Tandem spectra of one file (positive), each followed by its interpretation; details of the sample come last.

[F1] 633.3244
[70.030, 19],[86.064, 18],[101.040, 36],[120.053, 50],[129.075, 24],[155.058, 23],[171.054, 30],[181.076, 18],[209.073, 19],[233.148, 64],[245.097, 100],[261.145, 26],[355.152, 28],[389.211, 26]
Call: No annotation. It comes off at 2.7 min.

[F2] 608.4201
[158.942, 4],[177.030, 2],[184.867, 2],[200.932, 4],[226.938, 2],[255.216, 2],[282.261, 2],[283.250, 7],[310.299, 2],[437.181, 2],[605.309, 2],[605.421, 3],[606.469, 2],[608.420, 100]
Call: Ion formula probably C31H64NO6P2+. This scan alone may not settle the call. It comes off at 7.9 min.

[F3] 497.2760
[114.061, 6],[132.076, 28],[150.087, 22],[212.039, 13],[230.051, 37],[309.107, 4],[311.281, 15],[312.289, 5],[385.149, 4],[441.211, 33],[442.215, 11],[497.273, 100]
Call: Ion formula probably C26H34N8NaO+. This scan alone may not settle the call. It comes off at 5.7 min.

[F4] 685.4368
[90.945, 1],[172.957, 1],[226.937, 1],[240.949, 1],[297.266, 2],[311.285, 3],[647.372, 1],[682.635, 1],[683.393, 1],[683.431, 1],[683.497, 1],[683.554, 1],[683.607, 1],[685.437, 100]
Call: Composition C42H63NaO4P+; not identified further. Another ion of the same compound would help confirm this. It comes off at 7.9 min.

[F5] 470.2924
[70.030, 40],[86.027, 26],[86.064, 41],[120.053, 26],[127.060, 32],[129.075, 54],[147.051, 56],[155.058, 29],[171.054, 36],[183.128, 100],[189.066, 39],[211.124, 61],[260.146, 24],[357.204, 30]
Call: Not annotated. It comes off at 2.5 min.

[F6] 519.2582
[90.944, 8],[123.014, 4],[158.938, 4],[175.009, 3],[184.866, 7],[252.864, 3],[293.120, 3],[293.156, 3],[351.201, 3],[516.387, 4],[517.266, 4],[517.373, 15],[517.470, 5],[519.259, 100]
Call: Ion formula probably C27H34F3N4O3+. This scan alone may not settle the call. It comes off at 7.6 min.

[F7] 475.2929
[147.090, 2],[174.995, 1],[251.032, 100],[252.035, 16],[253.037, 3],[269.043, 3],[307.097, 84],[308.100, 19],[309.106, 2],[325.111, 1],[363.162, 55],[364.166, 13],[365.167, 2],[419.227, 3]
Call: Ion formula probably C26H35N8O+. Another ion of the same compound would help confirm this. Much of the strong signal is not assigned to this ion. It comes off at 5.7 min.

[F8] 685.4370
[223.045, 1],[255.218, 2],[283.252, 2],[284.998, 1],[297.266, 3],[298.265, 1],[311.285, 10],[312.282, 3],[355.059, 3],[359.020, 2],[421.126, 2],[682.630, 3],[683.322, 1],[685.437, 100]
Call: Composition C42H63NaO4P+; not identified further. Another ion of the same compound would help confirm this. It comes off at 6.9 min.

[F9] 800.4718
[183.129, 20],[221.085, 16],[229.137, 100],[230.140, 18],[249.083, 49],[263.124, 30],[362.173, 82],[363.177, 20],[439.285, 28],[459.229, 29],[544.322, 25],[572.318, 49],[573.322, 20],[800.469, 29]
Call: No annotation. It comes off at 3.4 min.

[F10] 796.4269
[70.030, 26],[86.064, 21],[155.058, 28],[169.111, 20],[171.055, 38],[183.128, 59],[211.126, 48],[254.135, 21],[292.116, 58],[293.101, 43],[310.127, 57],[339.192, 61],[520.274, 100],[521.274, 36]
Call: Not annotated. It comes off at 3.0 min.

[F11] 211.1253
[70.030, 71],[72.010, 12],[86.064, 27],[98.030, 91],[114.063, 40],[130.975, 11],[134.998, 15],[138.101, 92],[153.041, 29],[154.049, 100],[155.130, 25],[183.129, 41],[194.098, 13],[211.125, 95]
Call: Mass differences fit NH3 to 194.098. It comes off at 3.9 min.

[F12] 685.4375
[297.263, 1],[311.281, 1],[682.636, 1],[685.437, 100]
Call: Ion formula probably C37H67O7P2+. This scan alone may not settle the call. It comes off at 7.3 min.

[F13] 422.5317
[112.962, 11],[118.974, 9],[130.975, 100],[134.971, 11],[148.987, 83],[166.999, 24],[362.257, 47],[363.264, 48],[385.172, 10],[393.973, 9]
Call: Reads as inorganic or metal-containing ion. It comes off at 5.3 min.

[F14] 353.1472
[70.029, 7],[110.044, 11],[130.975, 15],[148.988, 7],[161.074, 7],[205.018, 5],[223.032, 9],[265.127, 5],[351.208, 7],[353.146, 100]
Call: Ion formula probably C18H22N2NaO4+. This scan alone may not settle the call. It comes off at 4.2 min.

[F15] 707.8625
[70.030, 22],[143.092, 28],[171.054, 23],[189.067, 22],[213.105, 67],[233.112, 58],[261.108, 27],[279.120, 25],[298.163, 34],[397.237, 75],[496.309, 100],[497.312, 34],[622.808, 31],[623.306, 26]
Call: Low-mass fragments fit 143.092 C5H11N4O+. It comes off at 2.8 min.

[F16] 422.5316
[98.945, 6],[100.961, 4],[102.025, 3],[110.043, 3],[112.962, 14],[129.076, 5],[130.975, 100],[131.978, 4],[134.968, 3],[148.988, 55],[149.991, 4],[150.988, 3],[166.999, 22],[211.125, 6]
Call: Reads as inorganic or metal-containing ion. It comes off at 4.1 min.

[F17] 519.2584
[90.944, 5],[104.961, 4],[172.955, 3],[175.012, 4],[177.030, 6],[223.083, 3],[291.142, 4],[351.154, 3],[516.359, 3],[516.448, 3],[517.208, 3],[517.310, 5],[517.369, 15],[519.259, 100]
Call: Ion formula probably C27H34F3N4O3+. This scan alone may not settle the call. It comes off at 8.2 min.

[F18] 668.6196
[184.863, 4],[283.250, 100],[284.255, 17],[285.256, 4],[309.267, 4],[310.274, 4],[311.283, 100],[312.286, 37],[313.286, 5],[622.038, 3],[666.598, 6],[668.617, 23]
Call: Ion formula probably C41H82NO5+. This scan alone may not settle the call. It comes off at 6.5 min.
Peak formulas, by exact mass: 310.274 C19H36NO2+ | 668.617 precursor

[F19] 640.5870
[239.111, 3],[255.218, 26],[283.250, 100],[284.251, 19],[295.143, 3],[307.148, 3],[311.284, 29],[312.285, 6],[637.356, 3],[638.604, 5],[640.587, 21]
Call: Ion formula probably C39H78NO5+. It comes off at 6.9 min.

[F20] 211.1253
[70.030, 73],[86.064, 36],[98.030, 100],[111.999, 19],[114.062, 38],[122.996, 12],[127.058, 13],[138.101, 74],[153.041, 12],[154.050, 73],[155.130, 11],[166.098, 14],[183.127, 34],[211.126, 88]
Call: Unknown. It comes off at 4.6 min.

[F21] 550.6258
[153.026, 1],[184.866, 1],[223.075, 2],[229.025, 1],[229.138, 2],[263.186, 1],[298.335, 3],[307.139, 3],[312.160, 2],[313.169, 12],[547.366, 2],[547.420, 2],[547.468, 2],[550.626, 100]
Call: Reads as inorganic or metal-containing ion. This scan alone may not settle the call. It comes off at 7.4 min.

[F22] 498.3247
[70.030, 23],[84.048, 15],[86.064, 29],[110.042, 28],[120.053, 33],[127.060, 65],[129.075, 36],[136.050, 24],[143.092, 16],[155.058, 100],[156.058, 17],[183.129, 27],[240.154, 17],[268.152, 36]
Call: Low-mass fragments fit 143.092 C5H11N4O+, 136.050 C6H6N3O+. It comes off at 3.1 min.

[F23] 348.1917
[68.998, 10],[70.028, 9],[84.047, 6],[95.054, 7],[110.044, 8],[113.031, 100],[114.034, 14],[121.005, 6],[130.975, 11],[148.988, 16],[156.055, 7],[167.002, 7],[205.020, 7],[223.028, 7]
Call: Ion formula probably C18H26N3O4+. Another ion of the same compound would help confirm this. Much of the strong signal is not assigned to this ion. It comes off at 4.2 min.

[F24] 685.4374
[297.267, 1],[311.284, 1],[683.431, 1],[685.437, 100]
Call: [M+Na]+ of C42H63O4P; best candidate, uncertain: Tris(2,4-di-tert-butylphenyl)phosphate, CC(C)(C)c1ccc(OP(=O)(Oc2ccc(C(C)(C)C)cc2C(C)(C)C)Oc2ccc(C(C)(C)C)cc2C(C)(C)C)c(C(C)(C)C)c1. Likely class: Organic phosphoric acids and derivatives. Another ion of the same compound would help confirm this. It comes off at 8.2 min.

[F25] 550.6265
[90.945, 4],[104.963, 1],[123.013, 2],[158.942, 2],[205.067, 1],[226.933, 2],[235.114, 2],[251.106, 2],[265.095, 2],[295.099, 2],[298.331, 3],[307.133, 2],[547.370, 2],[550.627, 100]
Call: Reads as inorganic or metal-containing ion. This scan alone may not settle the call. It comes off at 8.1 min.

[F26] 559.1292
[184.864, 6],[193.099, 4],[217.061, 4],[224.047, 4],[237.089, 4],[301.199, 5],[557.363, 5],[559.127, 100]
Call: Ion formula probably C26H25ClN6NaO3S+. This scan alone may not settle the call. It comes off at 6.2 min.

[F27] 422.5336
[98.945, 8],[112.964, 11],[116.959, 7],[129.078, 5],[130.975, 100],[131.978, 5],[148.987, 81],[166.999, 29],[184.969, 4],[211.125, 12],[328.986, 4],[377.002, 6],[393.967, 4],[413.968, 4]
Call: Reads as inorganic or metal-containing ion. It comes off at 4.7 min.

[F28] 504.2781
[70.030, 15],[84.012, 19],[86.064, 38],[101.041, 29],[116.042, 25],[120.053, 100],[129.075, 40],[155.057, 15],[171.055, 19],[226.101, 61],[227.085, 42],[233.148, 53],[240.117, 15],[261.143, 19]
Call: Unknown. It comes off at 2.8 min.

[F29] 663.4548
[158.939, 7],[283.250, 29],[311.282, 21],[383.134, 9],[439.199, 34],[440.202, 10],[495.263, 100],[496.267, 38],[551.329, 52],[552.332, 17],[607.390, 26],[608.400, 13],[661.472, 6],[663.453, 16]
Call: Composition C42H64O4P+; not identified further. This scan alone may not settle the call. It comes off at 8.3 min.

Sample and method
Organism or sample type: Propionibacterium sp.
Instrument: impact HD
Study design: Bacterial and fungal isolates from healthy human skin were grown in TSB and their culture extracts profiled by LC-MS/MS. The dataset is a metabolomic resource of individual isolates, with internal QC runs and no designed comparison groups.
Material: culture extract of skin isolate
Setting: human skin isolate
Medium: TSB
Extract: SPE HLB, 100% MeOH elution
Dataset: Human Skin Microbiome Isolates
